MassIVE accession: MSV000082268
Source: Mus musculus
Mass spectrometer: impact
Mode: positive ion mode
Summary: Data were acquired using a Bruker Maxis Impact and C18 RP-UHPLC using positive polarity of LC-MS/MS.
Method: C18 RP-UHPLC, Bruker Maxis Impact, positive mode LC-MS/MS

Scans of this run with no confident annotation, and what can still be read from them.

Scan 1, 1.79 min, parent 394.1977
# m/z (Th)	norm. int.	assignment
72.0798	6	C4H10N+
84.0427	5	C4H6NO+
120.0798	100
121.0827	13
129.0976	5
140.0692	4	C7H10NO2+
148.0593	8	C5H10NO4+
158.0800	4	C7H12NO3+
219.1508	28
220.1541	6
247.1310	9	C15H19O3+
-> Ion C19H28N3O6+, likely [M+H]+ of C19H27N3O6; structure open.
Possible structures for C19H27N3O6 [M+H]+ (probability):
Phe-Val-Glu, CC(C)C(NC(=O)C(N)Cc1ccccc1)C(=O)NC(CCC(=O)O)C(=O)O 23%
Val-Phe-Glu, CC(C)C(N)C(=O)NC(Cc1ccccc1)C(=O)NC(CCC(=O)O)C(=O)O 5%
other 72%

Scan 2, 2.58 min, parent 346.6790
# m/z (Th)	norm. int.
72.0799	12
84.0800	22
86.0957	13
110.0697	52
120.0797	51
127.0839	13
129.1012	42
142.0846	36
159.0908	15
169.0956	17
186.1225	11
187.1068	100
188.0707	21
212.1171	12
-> Fragments with one fitting formula: 86.0957 C5H12N+, 84.0800 C5H10N+, 72.0799 C4H10N+. Commonly read as 84.0800 (lysine or pipecolate immonium), though other structures fit. Formula: undetermined. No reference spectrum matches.

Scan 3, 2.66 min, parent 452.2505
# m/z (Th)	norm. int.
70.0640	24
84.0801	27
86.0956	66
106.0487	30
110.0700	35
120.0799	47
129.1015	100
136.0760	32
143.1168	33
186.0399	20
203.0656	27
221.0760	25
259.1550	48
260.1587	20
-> Fragments with one fitting formula: 136.0760 C8H10NO+, 106.0487 C3H8NO3+, 86.0956 C5H12N+, 84.0801 C5H10N+, 70.0640 C4H8N+. Commonly read as 136.0760 (tyrosine immonium), 86.0956 (leucine or isoleucine immonium), 84.0801 (lysine or pipecolate immonium), though other structures fit. Formula: undetermined. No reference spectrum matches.
